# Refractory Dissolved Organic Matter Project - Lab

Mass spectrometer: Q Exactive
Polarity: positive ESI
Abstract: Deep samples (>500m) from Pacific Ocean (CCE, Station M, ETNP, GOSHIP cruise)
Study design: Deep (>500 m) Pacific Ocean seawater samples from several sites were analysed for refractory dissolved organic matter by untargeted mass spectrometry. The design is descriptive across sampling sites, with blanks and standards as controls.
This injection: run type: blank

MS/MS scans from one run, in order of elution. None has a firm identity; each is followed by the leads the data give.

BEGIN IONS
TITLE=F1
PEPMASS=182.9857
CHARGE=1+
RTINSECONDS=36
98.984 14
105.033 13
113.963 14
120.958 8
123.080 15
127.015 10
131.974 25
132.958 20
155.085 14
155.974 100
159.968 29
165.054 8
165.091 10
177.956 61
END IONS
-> Likely inorganic or metal-containing ion. Estimated probability 0.80.

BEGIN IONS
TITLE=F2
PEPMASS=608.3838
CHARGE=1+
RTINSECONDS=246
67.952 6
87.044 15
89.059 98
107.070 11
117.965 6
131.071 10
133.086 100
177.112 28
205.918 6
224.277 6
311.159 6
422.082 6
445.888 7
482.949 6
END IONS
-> Likely HO-PEG13-OH, OCCOCCOCCOCCOCCOCCOCCOCCOCCOCCOCCOCCOCCO (C26H54O14, [M+NH4]+). This scan alone may not settle the call. Estimated probability 0.74.
Structure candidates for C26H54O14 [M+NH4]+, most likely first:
  HO-PEG13-OH, OCCOCCOCCOCCOCCOCCOCCOCCOCCOCCOCCOCCOCCO 74%
  none of these 26%
Peaks:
  m/z 177.112 C8H17O4+ from *CCOCCOCCOCCO
  m/z 133.086 C6H13O3+ from *CCOCCOCCO
  m/z 107.070 C4H11O3+ from *OCCOCCO
  m/z 89.059 C4H9O2+ from *CCOCCO
  m/z 87.044 C4H7O2+

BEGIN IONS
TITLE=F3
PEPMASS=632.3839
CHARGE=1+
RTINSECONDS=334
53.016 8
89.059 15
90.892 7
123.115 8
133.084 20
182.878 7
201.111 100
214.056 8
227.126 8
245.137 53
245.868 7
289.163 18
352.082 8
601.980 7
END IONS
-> Likely formula C28H54O14 ([M+NH4]+, ion C28H58NO14+). Estimated probability 0.90.
Structure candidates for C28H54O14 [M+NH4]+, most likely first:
  O=C(O)CCCCCCC(=O)OCCOCCOCCOCCOCCOCCOCCOCCOCCOCCO (in silico) 17%
  C=C(C)C(=O)OCCOCCOCCOCCOCCOCCOCCOCCOCCOCCOCCOCCO 8%
  none of these 75%
Peaks:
  m/z 289.163 C14H25O6+
  m/z 245.137 C12H21O5+
  m/z 227.126 C12H19O4+
  m/z 201.111 C10H17O4+
  m/z 133.084 C6H13O3+
  m/z 89.059 C4H9O2+

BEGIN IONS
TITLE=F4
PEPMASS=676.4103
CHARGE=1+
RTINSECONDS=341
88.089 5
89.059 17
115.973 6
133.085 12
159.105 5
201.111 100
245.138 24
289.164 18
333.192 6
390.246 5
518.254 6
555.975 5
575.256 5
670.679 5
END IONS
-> Likely formula C30H58O15 ([M+NH4]+, ion C30H62NO15+). Estimated probability 0.88.
Structure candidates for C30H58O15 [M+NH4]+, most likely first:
  O=C(O)CCCCCCC(=O)OCCOCCOCCOCCOCCOCCOCCOCCOCCOCCOCCO (in silico) 7%
  O=C(CCCCCCC(=O)OCCOCCOCCOCCOCCOCCO)OCCOCCOCCOCCOCCO (in silico) 4%
  none of these 89%
Peaks:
  m/z 289.164 C14H25O6+
  m/z 201.111 C10H17O4+
  m/z 133.085 C6H13O3+
  m/z 89.059 C4H9O2+

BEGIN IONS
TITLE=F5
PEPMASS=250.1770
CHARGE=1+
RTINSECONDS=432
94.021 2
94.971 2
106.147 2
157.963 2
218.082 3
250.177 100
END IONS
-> The ion is C13H25NNaO2+. Another ion of the same compound would help confirm this.

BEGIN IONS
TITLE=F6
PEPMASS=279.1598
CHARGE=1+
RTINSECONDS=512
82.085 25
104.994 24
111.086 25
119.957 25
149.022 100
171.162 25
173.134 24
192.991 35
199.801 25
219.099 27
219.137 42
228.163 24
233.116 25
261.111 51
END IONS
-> Best ion formula, uncertain: C16H23O4+. This scan alone may not settle the call.

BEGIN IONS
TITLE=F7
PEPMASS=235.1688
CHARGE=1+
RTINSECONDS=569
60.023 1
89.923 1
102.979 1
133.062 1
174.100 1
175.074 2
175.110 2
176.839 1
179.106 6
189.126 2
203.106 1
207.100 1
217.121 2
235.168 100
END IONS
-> Best ion formula, uncertain: C15H23O2+.

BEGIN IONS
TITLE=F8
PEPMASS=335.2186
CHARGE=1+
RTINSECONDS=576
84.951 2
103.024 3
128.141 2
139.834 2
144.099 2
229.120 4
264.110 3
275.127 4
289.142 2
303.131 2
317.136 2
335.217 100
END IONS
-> Best ion formula, uncertain: C18H32NaO4+. This scan alone may not settle the call.

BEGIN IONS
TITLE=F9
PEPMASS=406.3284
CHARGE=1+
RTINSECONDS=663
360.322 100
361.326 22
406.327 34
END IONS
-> Likely formula C23H45NO3 ([M+Na]+, ion C23H45NNaO3+). Estimated probability 0.76.
Structure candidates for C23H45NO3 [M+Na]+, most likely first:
  Serinolamide A, CCCCCCCCCCCCCC=CCCC(=O)N(C)C(CO)COC 30%
  11-(dodecanoylamino)undecanoic acid, CCCCCCCCCCCC(=O)NCCCCCCCCCCC(=O)O 4%
  none of these 66%
Peaks:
  m/z 406.327 precursor
  m/z 360.322 C22H43NNaO+ loss of CH2O2

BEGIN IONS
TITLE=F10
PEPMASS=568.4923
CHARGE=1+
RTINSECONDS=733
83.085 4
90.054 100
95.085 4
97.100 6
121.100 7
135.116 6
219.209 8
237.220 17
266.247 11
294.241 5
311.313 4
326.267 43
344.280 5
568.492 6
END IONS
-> Likely formula C34H65NO5 ([M+H]+, ion C34H66NO5+). Estimated probability 0.99.
Structure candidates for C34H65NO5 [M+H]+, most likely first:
  COC(=O)CNC(=O)CC(CCCCCCCCCCC(C)C)OC(=O)CCCCCCCCCCCC(C)C (in silico) 8%
  CCCCCCCCCCCCCC(CC(=O)NCC(=O)OC)OC(=O)CCCCCCCCCCCC(C)C (in silico) 7%
  none of these 85%
Peaks:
  m/z 568.492 precursor
  m/z 326.267 C19H36NO3+
  m/z 294.241 C18H32NO2+
  m/z 266.247 C17H32NO+
  m/z 237.220 C16H29O+
  m/z 219.209 C16H27+
  m/z 135.116 C10H15+
  m/z 121.100 C9H13+
  m/z 97.100 C7H13+
  m/z 90.054 C3H8NO2+
  m/z 83.085 C6H11+

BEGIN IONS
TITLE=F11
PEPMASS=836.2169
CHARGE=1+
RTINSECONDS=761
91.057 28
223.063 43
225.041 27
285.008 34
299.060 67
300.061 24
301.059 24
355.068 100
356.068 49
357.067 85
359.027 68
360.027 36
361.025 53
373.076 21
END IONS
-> Likely siloxane background ion. Estimated probability 0.95.

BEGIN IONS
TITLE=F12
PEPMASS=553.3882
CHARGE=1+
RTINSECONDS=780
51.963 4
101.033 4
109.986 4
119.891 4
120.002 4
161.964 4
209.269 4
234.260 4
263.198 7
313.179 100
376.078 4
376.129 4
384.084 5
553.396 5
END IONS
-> Best ion formula, uncertain: C30H58NaO5S+. This scan alone may not settle the call. Estimated probability 0.69.
Structure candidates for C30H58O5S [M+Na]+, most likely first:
  Didodecyl 3,3'-sulphinylbispropionate, CCCCCCCCCCCCOC(=O)CC[S+]([O-])CCC(=O)OCCCCCCCCCCCC 24%
  none of these 76%
Peaks:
  m/z 313.179 C15H30NaO3S+
  m/z 263.198 C15H28NaO2+

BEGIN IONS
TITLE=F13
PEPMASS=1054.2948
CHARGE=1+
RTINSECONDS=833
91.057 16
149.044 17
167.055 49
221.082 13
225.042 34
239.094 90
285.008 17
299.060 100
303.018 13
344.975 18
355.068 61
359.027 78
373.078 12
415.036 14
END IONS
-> Likely siloxane background ion. Estimated probability 0.95.

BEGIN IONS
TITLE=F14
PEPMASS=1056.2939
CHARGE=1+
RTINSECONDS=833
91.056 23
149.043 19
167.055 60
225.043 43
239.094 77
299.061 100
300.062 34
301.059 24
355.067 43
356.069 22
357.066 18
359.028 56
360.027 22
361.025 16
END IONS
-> Likely siloxane background ion. Estimated probability 0.95.

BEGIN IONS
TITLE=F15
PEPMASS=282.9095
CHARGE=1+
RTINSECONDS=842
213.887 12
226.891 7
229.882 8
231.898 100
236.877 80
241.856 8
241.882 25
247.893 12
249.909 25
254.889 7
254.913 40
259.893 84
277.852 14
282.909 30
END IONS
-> Likely inorganic or metal-containing ion. Estimated probability 0.80.

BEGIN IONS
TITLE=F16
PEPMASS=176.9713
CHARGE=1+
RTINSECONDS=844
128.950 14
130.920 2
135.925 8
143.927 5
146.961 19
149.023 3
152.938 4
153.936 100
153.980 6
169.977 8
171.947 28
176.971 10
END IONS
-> Likely inorganic or metal-containing ion. Estimated probability 0.80.

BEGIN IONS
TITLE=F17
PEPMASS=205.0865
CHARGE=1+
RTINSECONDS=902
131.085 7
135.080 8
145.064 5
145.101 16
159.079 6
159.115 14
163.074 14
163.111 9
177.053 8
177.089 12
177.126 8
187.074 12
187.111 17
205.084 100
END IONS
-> Mass differences fit C2H2O3 to 131.085. Small ions: 145.101 C11H13+, 131.085 C10H11+.
